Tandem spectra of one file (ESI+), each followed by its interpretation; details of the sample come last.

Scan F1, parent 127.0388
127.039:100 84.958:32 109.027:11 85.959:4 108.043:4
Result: The ion is C6H7O3+. This scan alone may not settle the call. Retention time: 0.6 min.

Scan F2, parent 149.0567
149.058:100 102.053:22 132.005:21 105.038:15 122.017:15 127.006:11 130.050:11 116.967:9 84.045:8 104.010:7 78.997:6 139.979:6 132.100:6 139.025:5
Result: Ion formula probably C7H10NaO2+. This scan alone may not settle the call. Retention time: 0.7 min.

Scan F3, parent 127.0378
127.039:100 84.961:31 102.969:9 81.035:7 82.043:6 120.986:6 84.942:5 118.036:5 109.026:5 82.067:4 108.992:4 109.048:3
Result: Reads as inorganic or metal-containing ion. This scan alone may not settle the call. Estimated probability 0.77. Retention time: 0.7 min.

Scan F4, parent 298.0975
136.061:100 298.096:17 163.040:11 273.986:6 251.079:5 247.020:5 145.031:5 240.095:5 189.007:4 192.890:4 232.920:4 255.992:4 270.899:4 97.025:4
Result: [M+H]+ of C11H15N5O3S; best candidate, uncertain: 5'-methylthioadenosine, CSCC1OC(n2cnc3c(N)ncnc32)C(O)C1O. This scan alone may not settle the call. Estimated probability 0.54. Retention time: 1.1 min.
Chance of each structure for C11H15N5O3S [M+H]+: 0.54 5'-methylthioadenosine, CSCC1OC(n2cnc3c(N)ncnc32)C(O)C1O | 0.10 CSC1C(O)C(CO)OC1n1cnc2c(N)ncnc21 | 0.04 CC1(n2cnc3c(N)ncnc32)OC(CO)C(O)C1S | 0.32 other
Annotated peaks: 136.061: C5H6N5+ | 145.031: C6H9O2S+ | 189.007: C4H5N4O3S+ | 298.096: C11H16N5O3S+ (precursor)

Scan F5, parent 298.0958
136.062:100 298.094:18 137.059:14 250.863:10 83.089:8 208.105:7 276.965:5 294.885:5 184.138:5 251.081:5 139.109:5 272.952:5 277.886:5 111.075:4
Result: [M+H]+ of C11H15N5O3S; best candidate, uncertain: 5'-methylthioadenosine, CSCC1OC(n2cnc3c(N)ncnc32)C(O)C1O. This scan alone may not settle the call. Estimated probability 0.51. Retention time: 1.1 min.
Chance of each structure for C11H15N5O3S [M+H]+: 0.51 5'-methylthioadenosine, CSCC1OC(n2cnc3c(N)ncnc32)C(O)C1O | 0.10 CSC1C(O)C(CO)OC1n1cnc2c(N)ncnc21 | 0.04 CC1(n2cnc3c(N)ncnc32)OC(CO)C(O)C1S | 0.35 other
Annotated peaks: 136.062: C5H6N5+ | 137.059: C8H9O2+ | 298.094: C11H16N5O3S+ (precursor)

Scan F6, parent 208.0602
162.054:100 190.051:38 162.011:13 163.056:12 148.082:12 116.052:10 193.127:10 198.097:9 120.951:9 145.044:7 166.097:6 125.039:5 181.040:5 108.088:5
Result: Likely formula C10H9NO4 ([M+H]+, ion C10H10NO4+). This scan alone may not settle the call. Estimated probability 0.92. Retention time: 1.5 min.
Annotated peaks: 162.054: C9H8NO2+ (loss of CH2O2)

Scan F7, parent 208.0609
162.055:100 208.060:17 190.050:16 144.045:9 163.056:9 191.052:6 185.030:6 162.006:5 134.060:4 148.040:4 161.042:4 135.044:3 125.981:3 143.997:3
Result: Likely formula C10H9NO4 ([M+H]+, ion C10H10NO4+). This scan alone may not settle the call. Estimated probability 0.92. Retention time: 1.5 min.
Annotated peaks: 134.060: C8H8NO+ (loss of C2H2O3) | 144.045: C9H6NO+ (loss of CH2O2 + H2O) | 162.055: C9H8NO2+ (loss of CH2O2) | 190.050: C10H8NO3+ (loss of H2O) | 208.060: C10H10NO4+ (precursor)

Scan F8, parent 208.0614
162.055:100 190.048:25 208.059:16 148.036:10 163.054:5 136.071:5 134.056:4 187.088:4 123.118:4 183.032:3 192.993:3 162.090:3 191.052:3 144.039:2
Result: Likely formula C10H9NO4 ([M+H]+, ion C10H10NO4+). This scan alone may not settle the call. Estimated probability 0.84. Retention time: 1.6 min.
Chance of each structure for C10H9NO4 [M+H]+: 0.14 2-(6-hydroxy-2-oxo-1,3-dihydroindol-3-yl)acetic acid, O=C(O)CC1C(=O)Nc2cc(O)ccc21 | 0.05 2-(5-hydroxy-2-oxo-1,3-dihydroindol-3-yl)acetic acid, O=C(O)CC1C(=O)Nc2ccc(O)cc21 (in silico) | 0.81 other
Annotated peaks: 162.055: C9H8NO2+ (loss of CH2O2) | 208.059: C10H10NO4+ (precursor)

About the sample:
Organism: Homo sapiens
Instrument: impact
Time: day 2
Clinical group: healthy
Extract: ethanol-water (9:1)
Method: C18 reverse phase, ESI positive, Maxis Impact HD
Material: feces
Dataset: Malawi Legume Study
Accession: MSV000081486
